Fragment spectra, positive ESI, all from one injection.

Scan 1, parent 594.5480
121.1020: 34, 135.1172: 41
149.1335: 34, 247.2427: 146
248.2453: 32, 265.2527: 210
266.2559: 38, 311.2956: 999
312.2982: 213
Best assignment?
Ranked ion formulas (unconfirmed): C37H72NO4+ 0.30. Eluted at 10.1 min.

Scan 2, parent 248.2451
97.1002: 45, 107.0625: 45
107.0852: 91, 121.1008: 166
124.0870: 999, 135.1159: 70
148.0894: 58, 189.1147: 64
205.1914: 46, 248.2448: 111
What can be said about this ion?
Unassigned. Eluted at 9.9 min.

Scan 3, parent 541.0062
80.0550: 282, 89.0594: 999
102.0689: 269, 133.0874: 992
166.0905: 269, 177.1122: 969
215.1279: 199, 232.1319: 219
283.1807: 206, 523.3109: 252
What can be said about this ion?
By mass alone: 89.0594 C4H9O2+. Eluted at 3.9 min.

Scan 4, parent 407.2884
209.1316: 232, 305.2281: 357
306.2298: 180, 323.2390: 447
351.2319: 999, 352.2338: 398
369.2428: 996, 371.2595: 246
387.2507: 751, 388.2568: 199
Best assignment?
No annotation. Eluted at 4.1 min.

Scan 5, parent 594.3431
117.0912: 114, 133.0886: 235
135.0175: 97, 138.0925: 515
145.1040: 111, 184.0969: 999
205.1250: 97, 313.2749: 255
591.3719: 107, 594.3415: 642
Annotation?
By mass alone: 117.0912 C6H13O2+. Eluted at 6.0 min.

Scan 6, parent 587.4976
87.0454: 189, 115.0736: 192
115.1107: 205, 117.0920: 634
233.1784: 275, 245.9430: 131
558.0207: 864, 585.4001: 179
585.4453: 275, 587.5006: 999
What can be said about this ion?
No annotation. Eluted at 8.8 min.

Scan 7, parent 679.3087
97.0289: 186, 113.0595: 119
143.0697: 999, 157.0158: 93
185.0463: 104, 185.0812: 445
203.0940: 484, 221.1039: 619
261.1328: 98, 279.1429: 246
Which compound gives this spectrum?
By mass alone: 97.0289 C5H5O2+. Eluted at 2.1 min.

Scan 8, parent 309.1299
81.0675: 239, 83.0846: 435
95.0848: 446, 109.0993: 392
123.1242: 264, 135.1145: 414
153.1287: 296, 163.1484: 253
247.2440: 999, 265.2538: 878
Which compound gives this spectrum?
By mass alone: 95.0848 C7H11+, 83.0846 C6H11+. Eluted at 10.0 min.

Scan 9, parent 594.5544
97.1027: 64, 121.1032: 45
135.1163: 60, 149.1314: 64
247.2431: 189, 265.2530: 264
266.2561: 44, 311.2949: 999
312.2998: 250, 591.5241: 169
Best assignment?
Composition C38H73O4+; not identified further. Class: Fatty Acyls. What was isolated is the M+1 isotope of that ion. Confidence 0.95. Eluted at 9.7 min.

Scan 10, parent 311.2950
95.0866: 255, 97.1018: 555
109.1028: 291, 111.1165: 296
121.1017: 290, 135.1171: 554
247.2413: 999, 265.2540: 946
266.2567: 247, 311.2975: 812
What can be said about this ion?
Mass differences fit C2H6O to 265.2540. By mass alone: 111.1165 C8H15+, 97.1018 C7H13+. Eluted at 9.8 min.

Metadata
Source: Homo sapiens
Instrument: maXis impact HD
Sample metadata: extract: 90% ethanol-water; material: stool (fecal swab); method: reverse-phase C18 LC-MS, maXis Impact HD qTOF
Title: American Gut Phase 1 - Metabolomics
MassIVE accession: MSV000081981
